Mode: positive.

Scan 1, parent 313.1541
1) 69.0338 3%
2) 71.0495 3%
3) 81.0337 2%
4) 81.0701 2%
5) 93.0699 2%
6) 95.0491 2%
7) 95.0856 4%
8) 97.0648 2%
9) 99.0441 3%
10) 99.0807 2%
11) 107.0855 2%
12) 109.0648 3%
13) 111.0804 2%
14) 119.0854 2%
15) 120.0809 100% [C8H10N+]
16) 121.0843 3%
17) 121.1011 2%
18) 123.0804 3%
19) 125.0598 5% [C7H9O2+]
20) 125.0961 5%
21) 126.0994 3%
22) 127.0755 2%
23) 127.1117 5% [C8H15O+]
24) 137.0601 2%
25) 149.0961 2%
26) 151.0391 18% [C8H7O3+]
27) 151.0758 4%
28) 153.0910 2%
29) 155.1067 2%
30) 163.1117 3%
31) 166.0862 6% [C9H12NO2+]
32) 181.1223 2%
33) 189.0914 2%
34) 191.1069 3%
35) 209.1174 15% [C12H17O3+]
36) 277.1799 2%
Tentatively Phe-Phe, NC(Cc1ccccc1)C(=O)NC(Cc1ccccc1)C(=O)O or a related isomer (C18H20N2O3, [M+H]+). A better scan would help confirm this. Eluted at 2.5 min.
Structure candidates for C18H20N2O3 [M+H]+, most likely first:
- Phe-Phe, NC(Cc1ccccc1)C(=O)NC(Cc1ccccc1)C(=O)O 52%
- not listed 48%

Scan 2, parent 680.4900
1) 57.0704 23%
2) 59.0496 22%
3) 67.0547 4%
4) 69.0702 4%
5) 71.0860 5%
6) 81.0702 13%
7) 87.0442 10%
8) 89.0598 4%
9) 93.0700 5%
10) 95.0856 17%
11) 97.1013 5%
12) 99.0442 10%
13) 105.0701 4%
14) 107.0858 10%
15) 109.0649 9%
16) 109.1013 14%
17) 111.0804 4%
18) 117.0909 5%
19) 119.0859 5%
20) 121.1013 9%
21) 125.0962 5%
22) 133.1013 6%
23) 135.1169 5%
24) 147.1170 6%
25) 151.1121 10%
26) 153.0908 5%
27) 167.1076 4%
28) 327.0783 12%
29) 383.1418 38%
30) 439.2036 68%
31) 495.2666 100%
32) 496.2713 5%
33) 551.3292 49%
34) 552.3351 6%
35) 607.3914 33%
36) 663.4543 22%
Fragments with one fitting formula: 151.1121 C10H15O+, 147.1170 C11H15+, 135.1169 C10H15+, 119.0859 C9H11+, 109.1013 C8H13+, 107.0858 C8H11+, 95.0856 C7H11+, 93.0700 C7H9+, 87.0442 C4H7O2+, 81.0702 C6H9+, 59.0496 C3H7O+, 57.0704 C4H9+. No confident formula. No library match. Eluted at 5.9 min.

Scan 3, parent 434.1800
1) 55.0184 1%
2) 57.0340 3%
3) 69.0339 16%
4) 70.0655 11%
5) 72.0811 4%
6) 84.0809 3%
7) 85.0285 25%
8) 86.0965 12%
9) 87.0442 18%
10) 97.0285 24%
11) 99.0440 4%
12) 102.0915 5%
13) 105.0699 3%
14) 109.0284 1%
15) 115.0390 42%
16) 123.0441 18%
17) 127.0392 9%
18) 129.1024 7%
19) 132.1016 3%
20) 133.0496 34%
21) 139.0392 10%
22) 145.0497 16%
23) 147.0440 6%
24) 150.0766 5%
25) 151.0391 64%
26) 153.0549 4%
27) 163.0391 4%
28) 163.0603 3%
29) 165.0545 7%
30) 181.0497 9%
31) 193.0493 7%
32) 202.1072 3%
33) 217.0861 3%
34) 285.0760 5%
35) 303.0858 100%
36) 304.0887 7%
Tentative formulas, best first: C22H28NO8+ (score 0.65, explains 94%). If C22H28NO8+: main product ions: 303.0858 C16H15O6+, 285.0760 C16H13O5+, 193.0493 C10H9O4+, 181.0497 C9H9O4+, 165.0545 C9H9O3+, 163.0391 C9H7O3+, 151.0391 C8H7O3+, 150.0766 C5H12NO4+, 147.0440 C9H7O2+, 145.0497 C6H9O4+, 139.0392 C7H7O3+, 133.0496 C5H9O4+, 127.0392 C6H7O3+, 123.0441 C7H7O2+, 115.0390 C5H7O3+, 97.0285 C5H5O2+, 87.0442 C4H7O2+, 85.0285 C4H5O2+, 69.0339 C4H5O+. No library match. Eluted at 2.2 min.

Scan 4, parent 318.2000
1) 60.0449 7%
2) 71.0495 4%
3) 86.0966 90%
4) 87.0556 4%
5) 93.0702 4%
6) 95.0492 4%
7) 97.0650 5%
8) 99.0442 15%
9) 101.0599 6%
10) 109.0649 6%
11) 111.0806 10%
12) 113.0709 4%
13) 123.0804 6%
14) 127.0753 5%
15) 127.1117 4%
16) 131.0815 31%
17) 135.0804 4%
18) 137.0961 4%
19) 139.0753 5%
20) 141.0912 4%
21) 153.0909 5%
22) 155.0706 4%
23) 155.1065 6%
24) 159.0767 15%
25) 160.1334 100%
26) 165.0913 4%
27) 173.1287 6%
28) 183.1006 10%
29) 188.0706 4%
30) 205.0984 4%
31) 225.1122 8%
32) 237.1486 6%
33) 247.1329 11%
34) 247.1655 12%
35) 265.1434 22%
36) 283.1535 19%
Fragments with one fitting formula: 86.0966 C5H12N+, 60.0449 C2H6NO+. No confident formula. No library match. Eluted at 2.4 min.

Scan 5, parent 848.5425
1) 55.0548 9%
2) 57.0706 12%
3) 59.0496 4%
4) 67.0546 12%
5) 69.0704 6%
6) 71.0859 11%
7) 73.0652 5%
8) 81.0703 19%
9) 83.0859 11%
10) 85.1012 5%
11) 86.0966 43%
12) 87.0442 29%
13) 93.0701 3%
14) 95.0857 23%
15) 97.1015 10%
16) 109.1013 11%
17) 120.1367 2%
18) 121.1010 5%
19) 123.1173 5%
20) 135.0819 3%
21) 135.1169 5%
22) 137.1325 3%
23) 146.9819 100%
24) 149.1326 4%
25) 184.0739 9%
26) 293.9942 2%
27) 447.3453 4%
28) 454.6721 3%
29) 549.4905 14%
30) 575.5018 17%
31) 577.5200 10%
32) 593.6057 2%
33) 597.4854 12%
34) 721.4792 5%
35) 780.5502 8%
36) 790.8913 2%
Fragments with one fitting formula: 123.1173 C9H15+, 109.1013 C8H13+, 97.1015 C7H13+, 95.0857 C7H11+, 87.0442 C4H7O2+, 86.0966 C5H12N+, 83.0859 C6H11+, 81.0703 C6H9+, 71.0859 C5H11+, 69.0704 C5H9+, 67.0546 C5H7+, 57.0706 C4H9+, 55.0548 C4H7+. No confident formula. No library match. Eluted at 7.3 min.

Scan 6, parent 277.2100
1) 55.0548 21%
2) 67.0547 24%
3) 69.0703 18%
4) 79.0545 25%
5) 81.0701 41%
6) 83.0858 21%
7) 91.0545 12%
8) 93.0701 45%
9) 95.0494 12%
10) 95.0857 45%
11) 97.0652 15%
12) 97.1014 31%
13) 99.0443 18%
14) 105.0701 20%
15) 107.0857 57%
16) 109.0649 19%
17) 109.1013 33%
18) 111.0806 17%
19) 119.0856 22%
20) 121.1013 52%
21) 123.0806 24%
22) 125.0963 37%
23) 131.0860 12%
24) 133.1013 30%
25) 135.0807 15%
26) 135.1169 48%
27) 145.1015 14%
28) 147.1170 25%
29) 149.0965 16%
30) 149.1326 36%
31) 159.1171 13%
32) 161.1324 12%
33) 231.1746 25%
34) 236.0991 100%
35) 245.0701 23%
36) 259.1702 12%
Fragments with one fitting formula: 69.0703 C5H9+, 67.0547 C5H7+, 55.0548 C4H7+. No confident formula. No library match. Eluted at 4.0 min.

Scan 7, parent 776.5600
1) 55.0549 8% [C4H7+]
2) 57.0705 4% [C4H9+]
3) 67.0547 19% [C5H7+]
4) 69.0704 8% [C5H9+]
5) 71.0860 4%
6) 79.0547 13% [C6H7+]
7) 81.0701 20% [C6H9+]
8) 83.0860 6% [C6H11+]
9) 85.1011 6% [C6H13+]
10) 86.0967 10% [C5H12N+]
11) 91.0541 14% [C7H7+]
12) 93.0700 14% [C7H9+]
13) 95.0854 18% [C7H11+]
14) 97.0648 3%
15) 97.1014 3%
16) 105.0698 14% [C8H9+]
17) 107.0857 11% [C8H11+]
18) 109.0648 3%
19) 109.1013 10% [C8H13+]
20) 117.0700 7% [C9H9+]
21) 119.0856 12% [C9H11+]
22) 121.1012 9%
23) 131.0859 10% [C10H11+]
24) 133.1015 8%
25) 135.1166 7% [C10H15+]
26) 145.1011 8% [C11H13+]
27) 147.1173 3%
28) 159.1171 4%
29) 161.1320 3%
30) 184.0735 100% [C5H15NO4P+]
31) 185.0773 4%
32) 294.3146 13% [C20H40N+]
33) 307.2983 3%
34) 314.2773 7%
35) 385.2744 55% [C25H37O3+]
36) 392.2928 21% [C20H43NO4P+]
Tentative composition C45H79NO7P+. Likely class: Glycerophospholipids. Eluted at 6.0 min.

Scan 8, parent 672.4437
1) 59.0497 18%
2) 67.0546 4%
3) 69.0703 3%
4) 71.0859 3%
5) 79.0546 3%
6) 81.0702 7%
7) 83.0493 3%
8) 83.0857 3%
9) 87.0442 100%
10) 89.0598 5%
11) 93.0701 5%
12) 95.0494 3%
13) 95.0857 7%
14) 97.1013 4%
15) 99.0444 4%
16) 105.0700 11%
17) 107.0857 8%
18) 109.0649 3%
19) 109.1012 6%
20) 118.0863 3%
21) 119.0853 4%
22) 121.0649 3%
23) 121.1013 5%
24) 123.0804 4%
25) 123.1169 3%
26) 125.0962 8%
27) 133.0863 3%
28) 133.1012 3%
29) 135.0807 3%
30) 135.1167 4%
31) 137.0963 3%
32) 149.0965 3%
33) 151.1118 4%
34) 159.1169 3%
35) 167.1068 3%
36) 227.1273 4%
Fragments with one fitting formula: 109.1012 C8H13+, 107.0857 C8H11+, 105.0700 C8H9+, 95.0857 C7H11+, 93.0701 C7H9+, 87.0442 C4H7O2+, 81.0702 C6H9+, 59.0497 C3H7O+. Tentative formulas, best first: C32H67NO11P+ (score 0.13, explains 100%). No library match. Eluted at 5.3 min.

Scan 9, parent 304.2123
1) 71.0495 7% [C4H7O+]
2) 81.0701 8% [C6H9+]
3) 85.0650 4% [C5H9O+]
4) 93.0699 7% [C7H9+]
5) 95.0490 5% [C6H7O+]
6) 95.0856 8% [C7H11+]
7) 97.0648 6% [C6H9O+]
8) 99.0440 8% [C5H7O2+]
9) 105.0701 5% [C8H9+]
10) 107.0856 7% [C8H11+]
11) 109.0649 7% [C7H9O+]
12) 109.1012 9% [C8H13+]
13) 119.0856 9% [C9H11+]
14) 121.1012 8%
15) 123.0804 17%
16) 125.0960 7%
17) 127.1117 12% [C8H15O+]
18) 135.1167 4% [C10H15+]
19) 137.0961 12% [C9H13O+]
20) 139.1116 5% [C9H15O+]
21) 145.1013 7% [C11H13+]
22) 147.0807 5% [C10H11O+]
23) 147.1170 5% [C11H15+]
24) 149.0965 4% [C10H13O+]
25) 153.0913 5% [C9H13O2+]
26) 155.1065 8% [C9H15O2+]
27) 163.1120 8% [C11H15O+]
28) 165.0912 11% [C10H13O2+]
29) 171.1016 5% [C9H15O3+]
30) 181.1225 5%
31) 183.1017 100%
32) 205.1589 5% [C14H21O+ loss of CH9NO4]
33) 233.1537 31% [C15H21O2+ loss of H9NO3]
34) 251.1642 16% [C15H23O3+ loss of 2 H2O + NH3]
35) 269.1746 77% [C15H25O4+ loss of H2O + NH3]
36) 270.1786 5%
Ion C15H30NO5+, likely [M+NH4]+ of C15H26O5; structure open. Eluted at 3.1 min.

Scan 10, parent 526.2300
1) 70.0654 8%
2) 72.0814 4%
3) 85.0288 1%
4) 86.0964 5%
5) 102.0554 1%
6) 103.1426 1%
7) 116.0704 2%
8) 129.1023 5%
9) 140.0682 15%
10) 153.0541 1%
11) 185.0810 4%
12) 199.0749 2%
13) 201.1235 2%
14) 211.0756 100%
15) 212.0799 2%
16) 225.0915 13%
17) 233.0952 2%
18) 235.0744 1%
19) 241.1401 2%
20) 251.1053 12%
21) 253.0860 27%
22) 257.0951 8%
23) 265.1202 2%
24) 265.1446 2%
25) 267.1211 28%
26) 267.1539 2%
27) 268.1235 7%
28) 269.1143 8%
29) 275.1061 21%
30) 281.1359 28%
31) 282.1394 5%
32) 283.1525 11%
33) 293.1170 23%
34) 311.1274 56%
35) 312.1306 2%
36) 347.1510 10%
Ion C25H36NO11+, likely [M+NH4]+ of C25H32O11; structure open. Eluted at 1.9 min.

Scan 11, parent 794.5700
1) 55.0547 1%
2) 57.0706 2%
3) 59.0496 2%
4) 67.0546 2%
5) 69.0702 5% [C5H9+]
6) 71.0858 4% [C5H11+]
7) 72.0812 100% [C4H10N+]
8) 79.0547 1%
9) 81.0703 5% [C6H9+]
10) 83.0858 5% [C6H11+]
11) 85.1014 2%
12) 86.0966 22% [C5H12N+]
13) 87.0443 2%
14) 95.0857 5% [C7H11+]
15) 97.0652 1%
16) 97.1009 2%
17) 107.0857 1%
18) 109.1010 2%
19) 119.0858 2%
20) 121.1018 1%
21) 125.0003 2%
22) 135.1168 2%
23) 142.1851 1%
24) 146.9818 33%
25) 173.0957 1%
26) 176.9706 1%
27) 184.0736 87% [C5H15NO4P+]
28) 185.0775 6%
29) 447.3487 2%
30) 554.8911 1%
31) 642.8385 1%
32) 749.7764 2%
33) 771.6287 1%
Tentative composition C45H81NO8P+. Eluted at 7.5 min.

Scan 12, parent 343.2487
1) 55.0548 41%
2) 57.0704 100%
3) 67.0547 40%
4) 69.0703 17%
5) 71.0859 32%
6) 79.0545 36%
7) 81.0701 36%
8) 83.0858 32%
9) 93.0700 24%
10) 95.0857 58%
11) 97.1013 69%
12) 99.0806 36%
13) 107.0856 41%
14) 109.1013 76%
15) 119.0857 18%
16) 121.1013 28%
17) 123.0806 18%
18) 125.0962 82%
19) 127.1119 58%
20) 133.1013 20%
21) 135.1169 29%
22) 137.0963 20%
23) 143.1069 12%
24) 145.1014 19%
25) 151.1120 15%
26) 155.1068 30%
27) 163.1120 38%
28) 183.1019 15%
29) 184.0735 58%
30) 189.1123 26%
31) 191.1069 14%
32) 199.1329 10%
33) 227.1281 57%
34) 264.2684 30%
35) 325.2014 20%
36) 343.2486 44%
Tentative formulas, best first: C19H35O5+ (score 0.75, explains 96%); C20H31N4O+ (score 0.10, explains 92%). If right, neutral C19H34O5, [M+H]+. If C19H35O5+: fragments: 227.1281 C12H19O4+, 199.1329 C11H19O3+, 189.1123 C9H17O4+, 183.1019 C10H15O3+, 163.1120 C11H15O+, 155.1068 C9H15O2+, 151.1120 C10H15O+, 145.1014 C11H13+, 143.1069 C8H15O2+, 137.0963 C9H13O+, 135.1169 C10H15+, 127.1119 C8H15O+, 119.0857 C9H11+, 109.1013 C8H13+, 107.0856 C8H11+, 99.0806 C6H11O+, 97.1013 C7H13+, 95.0857 C7H11+, 93.0700 C7H9+, 83.0858 C6H11+, 81.0701 C6H9+, 79.0545 C6H7+, 71.0859 C5H11+, 69.0703 C5H9+, 67.0547 C5H7+, 57.0704 C4H9+, 55.0548 C4H7+. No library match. Eluted at 5.0 min.

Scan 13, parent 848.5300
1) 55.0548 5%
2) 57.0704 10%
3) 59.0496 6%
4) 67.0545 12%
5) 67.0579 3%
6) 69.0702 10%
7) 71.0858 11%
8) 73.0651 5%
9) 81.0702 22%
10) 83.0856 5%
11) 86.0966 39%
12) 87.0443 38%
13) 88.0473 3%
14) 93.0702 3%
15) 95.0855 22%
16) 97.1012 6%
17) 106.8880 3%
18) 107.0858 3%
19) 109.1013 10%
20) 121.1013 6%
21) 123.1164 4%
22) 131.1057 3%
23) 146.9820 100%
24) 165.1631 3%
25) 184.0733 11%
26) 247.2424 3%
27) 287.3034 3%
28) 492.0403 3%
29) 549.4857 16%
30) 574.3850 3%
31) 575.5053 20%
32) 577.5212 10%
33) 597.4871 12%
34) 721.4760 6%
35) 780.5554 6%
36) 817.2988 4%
Fragments with one fitting formula: 109.1013 C8H13+, 97.1012 C7H13+, 95.0855 C7H11+, 87.0443 C4H7O2+, 86.0966 C5H12N+, 83.0856 C6H11+, 81.0702 C6H9+, 71.0858 C5H11+, 69.0702 C5H9+, 67.0545 C5H7+, 59.0496 C3H7O+, 57.0704 C4H9+. No confident formula. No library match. Eluted at 7.1 min.

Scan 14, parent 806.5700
1) 55.0547 2%
2) 57.0705 2%
3) 67.0547 10% [C5H7+]
4) 69.0703 10% [C5H9+]
5) 71.0732 2%
6) 81.0703 11% [C6H9+]
7) 83.0857 6% [C6H11+]
8) 85.1010 2%
9) 86.0966 53% [C5H12N+]
10) 93.0700 8% [C7H9+]
11) 95.0487 2%
12) 95.0857 15% [C7H11+]
13) 97.0652 2%
14) 97.1012 3%
15) 105.0700 2%
16) 107.0852 2%
17) 109.1012 9% [C8H13+]
18) 119.0854 2%
19) 121.1013 7%
20) 124.9998 2%
21) 125.0959 2%
22) 133.1013 2%
23) 135.1170 3%
24) 146.9819 100% [C2H5NaO4P+]
25) 147.1164 2%
26) 149.1325 2%
27) 153.0911 2%
28) 183.1008 1%
29) 184.0734 71%
30) 185.0783 5%
31) 324.2874 2%
32) 465.2370 2%
33) 623.5008 20%
34) 624.4930 2%
35) 747.4914 7% [C41H73NaO8P+ loss of C3H9N]
36) 806.5651 3% [C44H82NNaO8P+ precursor]
Ion C44H82NNaO8P+, likely [M+Na]+ of C44H82NO8P; structure open. Likely class: Glycerophospholipids. Eluted at 6.0 min.

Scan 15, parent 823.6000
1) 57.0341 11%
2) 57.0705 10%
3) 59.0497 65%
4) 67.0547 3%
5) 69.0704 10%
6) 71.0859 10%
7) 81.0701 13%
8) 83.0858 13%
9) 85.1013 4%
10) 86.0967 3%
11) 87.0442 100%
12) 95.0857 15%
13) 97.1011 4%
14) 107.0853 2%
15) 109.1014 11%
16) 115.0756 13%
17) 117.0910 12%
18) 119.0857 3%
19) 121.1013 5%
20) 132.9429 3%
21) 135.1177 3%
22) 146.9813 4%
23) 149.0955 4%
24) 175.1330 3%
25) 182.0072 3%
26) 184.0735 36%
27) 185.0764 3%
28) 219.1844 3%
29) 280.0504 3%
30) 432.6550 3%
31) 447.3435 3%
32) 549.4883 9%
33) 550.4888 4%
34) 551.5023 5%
Fragments with one fitting formula: 115.0756 C6H11O2+, 109.1014 C8H13+, 95.0857 C7H11+, 87.0442 C4H7O2+, 83.0858 C6H11+, 81.0701 C6H9+, 71.0859 C5H11+, 69.0704 C5H9+, 59.0497 C3H7O+, 57.0705 C4H9+, 57.0341 C3H5O+. No confident formula. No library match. Eluted at 6.6 min.

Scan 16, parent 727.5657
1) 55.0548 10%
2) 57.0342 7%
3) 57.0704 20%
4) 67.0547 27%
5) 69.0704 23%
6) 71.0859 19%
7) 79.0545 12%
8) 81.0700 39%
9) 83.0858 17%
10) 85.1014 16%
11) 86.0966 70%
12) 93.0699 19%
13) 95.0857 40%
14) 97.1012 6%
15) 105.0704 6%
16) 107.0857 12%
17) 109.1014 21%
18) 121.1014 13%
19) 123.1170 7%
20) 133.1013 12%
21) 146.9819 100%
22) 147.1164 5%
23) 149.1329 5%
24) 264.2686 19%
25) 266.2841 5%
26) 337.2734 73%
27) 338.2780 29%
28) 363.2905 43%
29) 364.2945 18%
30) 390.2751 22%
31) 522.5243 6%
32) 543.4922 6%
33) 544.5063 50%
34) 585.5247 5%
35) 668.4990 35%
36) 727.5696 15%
Fragments with one fitting formula: 123.1170 C9H15+, 109.1014 C8H13+, 107.0857 C8H11+, 105.0704 C8H9+, 97.1012 C7H13+, 95.0857 C7H11+, 93.0699 C7H9+, 86.0966 C5H12N+, 85.1014 C6H13+, 83.0858 C6H11+, 81.0700 C6H9+, 79.0545 C6H7+, 71.0859 C5H11+, 69.0704 C5H9+, 67.0547 C5H7+, 57.0704 C4H9+, 57.0342 C3H5O+, 55.0548 C4H7+. No confident formula. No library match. Eluted at 7.3 min.

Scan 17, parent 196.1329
1) 56.9653 6%
2) 67.0546 4% [C5H7+]
3) 69.0702 5% [C5H9+]
4) 71.0495 3% [C4H7O+]
5) 71.0859 5% [C5H11+]
6) 72.9375 6%
7) 79.0544 4% [C6H7+]
8) 80.0497 16% [C5H6N+]
9) 81.0701 14% [C6H9+]
10) 85.0650 6% [C5H9O+]
11) 89.0598 5%
12) 91.0543 4% [C7H7+]
13) 93.0700 10% [C7H9+]
14) 94.0652 14% [C6H8N+]
15) 95.0857 10% [C7H11+]
16) 101.0597 4% [C5H9O2+ loss of C6H9N]
17) 105.0699 4% [C8H9+ loss of C3H9NO2]
18) 107.0857 10% [C8H11+ loss of C3H7NO2]
19) 109.0648 5% [C7H9O+ loss of C4H9NO]
20) 109.1014 10% [C8H13+ loss of C3H5NO2]
21) 113.9638 48%
22) 119.0857 5% [C9H11+ loss of C2H7NO2]
23) 121.1014 8%
24) 126.0551 29% [C6H8NO2+ loss of C5H10]
25) 131.9744 23%
26) 133.1011 4%
27) 135.1169 10% [C10H15+ loss of CH3NO2]
28) 137.0959 7% [C9H13O+ loss of C2H5NO]
29) 149.0960 4% [C10H13O+ loss of CH5NO]
30) 150.1277 23% [C10H16N+ loss of CH2O2]
31) 151.0390 4%
32) 159.1167 6%
33) 177.1271 6%
34) 177.1638 5%
35) 179.1067 4% [C11H15O2+ loss of NH3]
36) 196.1333 100% [C11H18NO2+ precursor]
Composition C11H18NO2+; not identified further. Eluted at 4.5 min.

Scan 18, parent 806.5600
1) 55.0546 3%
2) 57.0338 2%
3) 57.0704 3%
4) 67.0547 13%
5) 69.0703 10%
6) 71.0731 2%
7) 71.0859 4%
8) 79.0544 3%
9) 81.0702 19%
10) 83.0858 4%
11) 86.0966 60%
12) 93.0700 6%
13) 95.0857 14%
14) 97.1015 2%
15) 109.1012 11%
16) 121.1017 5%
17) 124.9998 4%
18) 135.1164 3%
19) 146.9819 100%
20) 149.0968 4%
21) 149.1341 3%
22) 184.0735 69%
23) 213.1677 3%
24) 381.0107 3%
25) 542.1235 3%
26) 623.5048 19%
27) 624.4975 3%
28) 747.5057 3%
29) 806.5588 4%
Fragments with one fitting formula: 109.1012 C8H13+, 95.0857 C7H11+, 93.0700 C7H9+, 86.0966 C5H12N+, 81.0702 C6H9+, 69.0703 C5H9+, 67.0547 C5H7+. No confident formula. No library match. Eluted at 6.3 min.

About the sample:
Species: Homo sapiens
Instrument: Q Exactive
This injection: material: vagina; method: C18 positive ESI, Q Exactive; clinical group: healthy; extract: ethanol-water (9:1)
Dataset: Amerindians UrbanizationGradient
